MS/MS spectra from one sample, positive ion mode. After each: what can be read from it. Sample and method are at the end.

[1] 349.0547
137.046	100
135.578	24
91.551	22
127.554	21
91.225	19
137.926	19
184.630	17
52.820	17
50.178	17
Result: Best ion formula, uncertain: C10H14N4O8P+. This scan alone may not settle the call. Much of the strong signal is not assigned to this ion. The spectrum may be mixed. Retention 299 s. Energy setting: 30.

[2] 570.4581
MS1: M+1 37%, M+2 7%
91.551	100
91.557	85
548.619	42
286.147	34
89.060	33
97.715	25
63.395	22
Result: The ion is C29H64NO9+. This scan alone may not settle the call. Much of the strong signal is not assigned to this ion. Retention 291 s. Energy setting: 30.

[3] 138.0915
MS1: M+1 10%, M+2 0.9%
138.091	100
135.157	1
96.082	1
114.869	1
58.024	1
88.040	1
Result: Best ion formula, uncertain: C8H12NO+. Retention 292 s. Energy setting: 30.

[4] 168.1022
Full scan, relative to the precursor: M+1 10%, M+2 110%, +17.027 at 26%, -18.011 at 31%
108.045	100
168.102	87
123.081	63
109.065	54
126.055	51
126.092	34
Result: C9H14NO2+; most likely C9H13NO2 as [M+H]+. No structure assigned. Retention 297 s. Energy setting: 30.
Fragment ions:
- 168.102 C9H14NO2+ precursor
- 126.092 C7H12NO+ (C2H2O lost)
- 126.055 C6H8NO2+ (C3H6 lost)
- 123.081 C8H11O+ (CH3NO lost)
- 109.065 C7H9O+ (C2H5NO lost)
- 108.045 C6H6NO+ (C3H8O lost)
Possible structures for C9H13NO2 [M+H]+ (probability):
- Azaspirodecanedione, O=C1CC2(CCCC2)CC(=O)N1 (0.16)
- other (0.84)

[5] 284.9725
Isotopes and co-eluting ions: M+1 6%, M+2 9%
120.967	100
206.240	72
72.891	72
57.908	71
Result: Reads as inorganic or metal-containing ion. Retention 293 s. Energy setting: 30.

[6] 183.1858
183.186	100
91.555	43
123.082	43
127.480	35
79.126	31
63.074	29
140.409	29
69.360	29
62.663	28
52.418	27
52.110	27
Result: The ion is C11H23N2+. This scan alone may not settle the call. Much of the strong signal is not assigned to this ion. The spectrum may be mixed. Retention 300 s. Energy setting: 30.

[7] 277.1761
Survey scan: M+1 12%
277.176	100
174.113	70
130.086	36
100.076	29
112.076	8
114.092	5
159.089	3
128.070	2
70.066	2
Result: Best ion formula, uncertain: C12H25N2O5+. Retention 290 s. Energy setting: 30.
Fragment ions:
- 277.176 C12H25N2O5+ precursor
- 174.113 C8H16NO3+ (C4H9NO2 lost)
- 130.086 C6H12NO2+ (C6H13NO3 lost)
- 114.092 C6H12NO+ (C6H13NO4 lost)
- 112.076 C6H10NO+ (C6H15NO4 lost)
- 100.076 C5H10NO+ (C7H15NO4 lost)

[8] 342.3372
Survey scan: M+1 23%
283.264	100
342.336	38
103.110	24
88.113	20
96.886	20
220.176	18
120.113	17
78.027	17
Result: The ion is C21H44NO2+. This scan alone may not settle the call. Retention 289 s. Energy setting: 30.
Fragment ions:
- 342.336 C21H44NO2+ precursor
- 283.264 C18H35O2+ (C3H9N lost)
- 88.113 C5H14N+
Possible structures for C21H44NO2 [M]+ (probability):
- hexadecanoylcholine, CCCCCCCCCCCCCCCC(=O)OCC[N+](C)(C)C (0.18)
- other (0.82)

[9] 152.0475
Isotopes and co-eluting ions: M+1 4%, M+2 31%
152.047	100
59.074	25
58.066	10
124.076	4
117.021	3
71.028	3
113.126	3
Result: Best ion formula, uncertain: C6H11KNO+. Another ion of the same compound would help confirm this. Retention 293 s. Energy setting: 30.
Fragment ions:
- 152.047 C6H11KNO+ precursor
- 58.066 C3H8N+ (C3H3KO lost)

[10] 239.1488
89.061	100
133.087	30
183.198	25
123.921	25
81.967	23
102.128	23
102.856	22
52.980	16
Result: Tentatively pentaethylene glycol, OCCOCCOCCOCCOCCO (C10H22O6, [M+H]+). Much of the strong signal is not assigned to this ion. The spectrum may be mixed. Retention 293 s. Energy setting: 30.

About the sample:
Species: Homo sapiens
Acquired on: Thermo Q Exactive Orbitrap
This injection: extract: methanol; material: whole blood; method: reversed-phase C18, positive mode; clinical group: MSUD after liver transplant; disease state: MSUD with transplant; sample source: Whole blood
Data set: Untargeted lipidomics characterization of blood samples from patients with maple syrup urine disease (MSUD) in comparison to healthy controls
